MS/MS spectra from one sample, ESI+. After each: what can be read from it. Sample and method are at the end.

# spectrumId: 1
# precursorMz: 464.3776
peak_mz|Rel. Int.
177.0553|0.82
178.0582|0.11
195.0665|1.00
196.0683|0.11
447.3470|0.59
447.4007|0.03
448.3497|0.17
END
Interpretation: Tentatively octadecyl (E)-3-(4-hydroxy-3-methoxyphenyl)prop-2-enoate, CCCCCCCCCCCCCCCCCCOC(=O)C=Cc1ccc(O)c(OC)c1 or a related isomer (C28H46O4, [M+NH4]+). Confidence 0.51. Retention 17.1 min.
Annotated peaks: 177.0553 = C10H9O3+; 195.0665 = C10H11O4+; 447.3470 = C28H47O4+
Candidates for C28H46O4 [M+NH4]+, with the chance of each: octadecyl (E)-3-(4-hydroxy-3-methoxyphenyl)prop-2-enoate, CCCCCCCCCCCCCCCCCCOC(=O)C=Cc1ccc(O)c(OC)c1, p=0.23; COc1cc(C=CC(=O)OCCCCCCCCCCCCCCCC(C)C)ccc1O, p=0.08; none of these, p=0.69

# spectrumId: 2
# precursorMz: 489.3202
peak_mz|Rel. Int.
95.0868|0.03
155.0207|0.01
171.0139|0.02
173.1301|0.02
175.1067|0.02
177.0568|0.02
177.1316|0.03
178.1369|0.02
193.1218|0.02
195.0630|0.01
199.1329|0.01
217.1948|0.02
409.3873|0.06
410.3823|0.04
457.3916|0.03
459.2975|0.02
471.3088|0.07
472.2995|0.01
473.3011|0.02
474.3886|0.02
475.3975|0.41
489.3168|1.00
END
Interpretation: Mass differences fit H2O to 471.3088. Small ions: 95.0868 C7H11+. Formula: undetermined. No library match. Retention 17.1 min.

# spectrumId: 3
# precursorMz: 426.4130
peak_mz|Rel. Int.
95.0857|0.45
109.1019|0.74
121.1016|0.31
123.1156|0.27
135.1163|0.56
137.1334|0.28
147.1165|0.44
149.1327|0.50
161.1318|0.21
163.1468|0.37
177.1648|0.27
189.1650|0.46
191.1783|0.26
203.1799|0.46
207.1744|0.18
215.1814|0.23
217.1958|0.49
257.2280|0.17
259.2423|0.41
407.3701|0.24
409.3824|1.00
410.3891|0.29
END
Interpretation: The ion is C30H52N+. A better scan would help confirm this. Confidence 0.93. Retention 17.1 min.
Annotated peaks: 95.0857 = C7H11+; 109.1019 = C8H13+; 121.1016 = C9H13+; 123.1156 = C9H15+; 135.1163 = C10H15+; 137.1334 = C10H17+; 147.1165 = C11H15+; 149.1327 = C11H17+; 161.1318 = C12H17+; 163.1468 = C12H19+; 177.1648 = C13H21+; 189.1650 = C14H21+; 191.1783 = C14H23+; 203.1799 = C15H23+; 215.1814 = C16H23+; 217.1958 = C16H25+; 257.2280 = C19H29+; 259.2423 = C19H31+; 409.3824 = C30H49+

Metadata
MS platform: Maxis II q-TOF
Preparation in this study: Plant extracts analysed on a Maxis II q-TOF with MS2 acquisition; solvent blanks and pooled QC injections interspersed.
Run type: pooled QC
Dataset: Various plant parts
MassIVE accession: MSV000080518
